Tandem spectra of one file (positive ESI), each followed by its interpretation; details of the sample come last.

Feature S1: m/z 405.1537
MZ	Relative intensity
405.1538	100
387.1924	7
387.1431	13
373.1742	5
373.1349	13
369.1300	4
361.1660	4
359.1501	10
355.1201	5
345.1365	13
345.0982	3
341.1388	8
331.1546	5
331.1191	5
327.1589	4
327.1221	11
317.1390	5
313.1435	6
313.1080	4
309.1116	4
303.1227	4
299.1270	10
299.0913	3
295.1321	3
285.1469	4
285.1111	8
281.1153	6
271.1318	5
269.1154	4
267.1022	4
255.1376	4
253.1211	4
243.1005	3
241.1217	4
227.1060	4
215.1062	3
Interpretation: Tentative composition C21H25O8+. Confidence 0.60. RT 290 s.
Annotated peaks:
- 215.1062 C14H15O2+ (C7H10O6 lost)
- 227.1060 C15H15O2+ (C6H10O6 lost)
- 241.1217 C16H17O2+ (C5H8O6 lost)
- 243.1005 C15H15O3+ (C6H10O5 lost)
- 253.1211 C17H17O2+ (C4H8O6 lost)
- 255.1376 C17H19O2+ (C4H6O6 lost)
- 269.1154 C17H17O3+ (C4H8O5 lost)
- 271.1318 C17H19O3+ (C4H6O5 lost)
- 281.1153 C18H17O3+ (C3H8O5 lost)
- 285.1111 C17H17O4+ (C4H8O4 lost)
- 285.1469 C18H21O3+ (C3H4O5 lost)
- 295.1321 C19H19O3+ (C2H6O5 lost)
- 299.0913 C17H15O5+ (C4H10O3 lost)
- 299.1270 C18H19O4+ (C3H6O4 lost)
- 309.1116 C19H17O4+ (C2H8O4 lost)
- 327.1221 C19H19O5+ (C2H6O3 lost)
- 327.1589 C20H23O4+ (CH2O4 lost)
- 369.1300 C21H21O6+ (2 H2O lost)
- 387.1431 C21H23O7+ (H2O lost)
- 405.1538 C21H25O8+ precursor

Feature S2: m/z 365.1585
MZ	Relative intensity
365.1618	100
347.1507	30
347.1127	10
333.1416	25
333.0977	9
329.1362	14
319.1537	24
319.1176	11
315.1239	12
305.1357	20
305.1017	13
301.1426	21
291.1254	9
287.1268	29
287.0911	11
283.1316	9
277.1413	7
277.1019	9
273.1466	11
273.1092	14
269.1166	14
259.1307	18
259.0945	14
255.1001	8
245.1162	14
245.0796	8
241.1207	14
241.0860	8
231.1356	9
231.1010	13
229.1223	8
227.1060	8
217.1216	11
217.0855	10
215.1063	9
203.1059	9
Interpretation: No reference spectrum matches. Formula: undetermined. Precursor loses 2 H2O to 329.1362, C2H4O2 to 305.1357, CH2O2 + H2O to 301.1426, C6H10O5 to 203.1059. RT 301 s.

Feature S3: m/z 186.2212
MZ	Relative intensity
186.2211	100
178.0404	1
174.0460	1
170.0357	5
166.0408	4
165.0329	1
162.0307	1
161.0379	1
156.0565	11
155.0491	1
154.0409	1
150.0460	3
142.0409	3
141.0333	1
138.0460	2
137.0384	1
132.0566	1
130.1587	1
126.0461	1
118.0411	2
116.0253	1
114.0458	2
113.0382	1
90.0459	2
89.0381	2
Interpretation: Tentative composition C12H28N+. The call may need more than this one scan. RT 296 s.

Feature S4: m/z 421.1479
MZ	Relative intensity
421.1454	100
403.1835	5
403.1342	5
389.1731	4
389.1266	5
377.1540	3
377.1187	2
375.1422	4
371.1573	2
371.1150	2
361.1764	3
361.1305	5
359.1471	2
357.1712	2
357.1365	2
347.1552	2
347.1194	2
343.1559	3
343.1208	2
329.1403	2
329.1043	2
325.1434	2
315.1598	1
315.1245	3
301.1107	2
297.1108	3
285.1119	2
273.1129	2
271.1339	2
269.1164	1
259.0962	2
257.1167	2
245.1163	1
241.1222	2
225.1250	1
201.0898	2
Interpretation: Tentative composition C21H25O9+. RT 299 s.

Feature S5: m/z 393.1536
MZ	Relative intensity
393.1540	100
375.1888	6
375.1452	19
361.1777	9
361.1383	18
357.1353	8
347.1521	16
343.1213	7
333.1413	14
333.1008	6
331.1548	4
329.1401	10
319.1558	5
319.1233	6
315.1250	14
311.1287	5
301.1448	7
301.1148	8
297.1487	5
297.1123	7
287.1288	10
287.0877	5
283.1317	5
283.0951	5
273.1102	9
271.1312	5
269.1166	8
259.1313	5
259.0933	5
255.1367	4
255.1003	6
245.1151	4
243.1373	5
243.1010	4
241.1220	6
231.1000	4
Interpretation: Ion formula C20H25O8+; adduct and structure open. A better scan would help confirm this. RT 280 s.

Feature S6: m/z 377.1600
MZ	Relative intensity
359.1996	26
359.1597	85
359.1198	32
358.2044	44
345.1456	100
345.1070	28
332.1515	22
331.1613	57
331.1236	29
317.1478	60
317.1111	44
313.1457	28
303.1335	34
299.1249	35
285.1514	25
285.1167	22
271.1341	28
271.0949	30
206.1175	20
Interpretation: Tentative composition C20H25O7+. A better scan would help confirm this. RT 264 s.

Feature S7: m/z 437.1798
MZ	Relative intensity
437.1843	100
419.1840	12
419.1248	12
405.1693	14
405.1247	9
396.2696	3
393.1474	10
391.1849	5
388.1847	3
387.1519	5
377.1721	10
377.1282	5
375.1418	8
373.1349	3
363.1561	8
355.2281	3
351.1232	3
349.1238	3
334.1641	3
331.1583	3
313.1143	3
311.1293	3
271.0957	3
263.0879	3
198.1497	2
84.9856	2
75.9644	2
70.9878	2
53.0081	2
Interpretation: Tentative composition C22H29O9+. A better scan would help confirm this. RT 277 s.

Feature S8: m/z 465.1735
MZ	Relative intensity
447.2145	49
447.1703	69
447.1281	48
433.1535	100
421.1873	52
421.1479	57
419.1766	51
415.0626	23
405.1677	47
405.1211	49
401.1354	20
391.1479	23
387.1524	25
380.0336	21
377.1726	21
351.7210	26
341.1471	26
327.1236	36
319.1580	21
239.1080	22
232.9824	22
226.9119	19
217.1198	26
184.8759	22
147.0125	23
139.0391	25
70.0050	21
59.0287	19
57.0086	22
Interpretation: Tentative composition C23H29O10+. A better scan would help confirm this. RT 284 s.

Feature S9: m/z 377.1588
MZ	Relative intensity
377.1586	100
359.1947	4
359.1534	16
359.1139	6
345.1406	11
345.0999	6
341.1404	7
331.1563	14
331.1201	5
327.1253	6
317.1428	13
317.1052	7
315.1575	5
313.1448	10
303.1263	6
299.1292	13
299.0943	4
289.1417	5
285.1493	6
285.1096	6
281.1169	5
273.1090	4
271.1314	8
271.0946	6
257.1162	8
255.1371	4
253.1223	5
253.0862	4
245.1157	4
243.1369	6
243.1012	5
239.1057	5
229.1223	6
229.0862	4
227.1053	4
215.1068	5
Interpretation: Ion formula C20H25O7+; adduct and structure open. A better scan would help confirm this. RT 305 s.

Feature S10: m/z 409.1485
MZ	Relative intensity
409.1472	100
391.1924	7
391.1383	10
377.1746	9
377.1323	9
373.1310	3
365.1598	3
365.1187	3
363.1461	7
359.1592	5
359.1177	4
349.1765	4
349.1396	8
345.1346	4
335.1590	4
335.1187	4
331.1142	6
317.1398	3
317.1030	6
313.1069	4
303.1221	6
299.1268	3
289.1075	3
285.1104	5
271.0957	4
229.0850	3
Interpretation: Tentative composition C20H25O9+. RT 272 s.

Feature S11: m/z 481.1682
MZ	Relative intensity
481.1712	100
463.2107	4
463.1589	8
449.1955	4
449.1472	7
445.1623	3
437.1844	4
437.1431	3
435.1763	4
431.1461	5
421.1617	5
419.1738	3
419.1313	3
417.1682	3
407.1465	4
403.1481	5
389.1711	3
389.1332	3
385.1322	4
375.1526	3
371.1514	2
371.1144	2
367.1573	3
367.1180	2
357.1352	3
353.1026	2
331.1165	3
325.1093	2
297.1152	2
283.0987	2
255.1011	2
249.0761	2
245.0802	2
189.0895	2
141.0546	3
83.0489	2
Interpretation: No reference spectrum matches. Formula: undetermined. Fragments with one fitting formula: 141.0546 C7H9O3+, 83.0489 C5H7O+. RT 282 s.

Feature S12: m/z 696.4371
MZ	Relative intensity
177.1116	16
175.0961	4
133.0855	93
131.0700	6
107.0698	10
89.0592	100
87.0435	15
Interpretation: [M+NH4]+ of C30H62O16, probably HO-PEG15-OH, OCCOCCOCCOCCOCCOCCOCCOCCOCCOCCOCCOCCOCCOCCOCCO. Class: Organooxygen compounds. Confidence 0.89. RT 260 s.
Annotated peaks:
- 87.0435 C4H7O2+
- 89.0592 C4H9O2+ (*CCOCCO)
- 107.0698 C4H11O3+ (*OCCOCCO)
- 131.0700 C6H11O3+
- 133.0855 C6H13O3+ (*CCOCCOCCO)
- 177.1116 C8H17O4+ (*CCOCCOCCOCCO)
Possible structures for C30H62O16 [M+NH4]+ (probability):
- HO-PEG15-OH, OCCOCCOCCOCCOCCOCCOCCOCCOCCOCCOCCOCCOCCOCCOCCO 89%
- something else 11%

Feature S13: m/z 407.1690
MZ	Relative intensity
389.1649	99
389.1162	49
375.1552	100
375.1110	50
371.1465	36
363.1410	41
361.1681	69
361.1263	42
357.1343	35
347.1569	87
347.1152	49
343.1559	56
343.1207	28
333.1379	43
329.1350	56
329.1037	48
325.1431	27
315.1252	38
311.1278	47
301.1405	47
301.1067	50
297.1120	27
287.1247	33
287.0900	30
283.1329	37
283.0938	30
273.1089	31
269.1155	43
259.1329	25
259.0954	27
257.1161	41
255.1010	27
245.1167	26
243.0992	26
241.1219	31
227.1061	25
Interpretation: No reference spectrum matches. Formula: undetermined. Precursor loses 2 H2O to 371.1465, C2H6O to 361.1263, C6H10O5 to 245.1167, C6H12O6 to 227.1061. RT 288 s.

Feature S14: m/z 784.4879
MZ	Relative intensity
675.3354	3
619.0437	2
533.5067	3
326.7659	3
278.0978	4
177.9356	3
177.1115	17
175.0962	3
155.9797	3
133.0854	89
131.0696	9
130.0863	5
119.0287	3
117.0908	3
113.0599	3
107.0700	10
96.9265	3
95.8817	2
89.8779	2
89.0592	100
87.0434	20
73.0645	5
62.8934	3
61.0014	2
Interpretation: [M+NH4]+ of C34H70O18, probably HO-PEG17-OH, OCCOCCOCCOCCOCCOCCOCCOCCOCCOCCOCCOCCOCCOCCOCCOCCOCCO. Confidence 0.86. RT 273 s.
Annotated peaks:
- 73.0645 C4H9O+
- 87.0434 C4H7O2+
- 89.0592 C4H9O2+ (*CCOCCO)
- 107.0700 C4H11O3+ (*OCCOCCO)
- 131.0696 C6H11O3+
- 133.0854 C6H13O3+ (*CCOCCOCCO)
- 177.1115 C8H17O4+ (*CCOCCOCCOCCO)
Possible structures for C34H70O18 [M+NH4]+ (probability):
- HO-PEG17-OH, OCCOCCOCCOCCOCCOCCOCCOCCOCCOCCOCCOCCOCCOCCOCCOCCOCCO 86%
- something else 14%

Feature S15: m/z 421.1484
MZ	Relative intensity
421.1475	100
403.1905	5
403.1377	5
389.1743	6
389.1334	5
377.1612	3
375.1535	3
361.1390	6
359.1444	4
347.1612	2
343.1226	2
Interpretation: Ion formula C21H25O9+; adduct and structure open. A better scan would help confirm this. RT 267 s.

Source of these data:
Source given for the study: environmental samples
Acquired on: Q Exactive
Study design: Deep (>500 m) Pacific Ocean seawater samples from several sites were analysed for refractory dissolved organic matter by untargeted mass spectrometry. The design is descriptive across sampling sites, with blanks and standards as controls.
Setting: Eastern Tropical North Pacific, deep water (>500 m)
Material: deep seawater dissolved organic matter
Data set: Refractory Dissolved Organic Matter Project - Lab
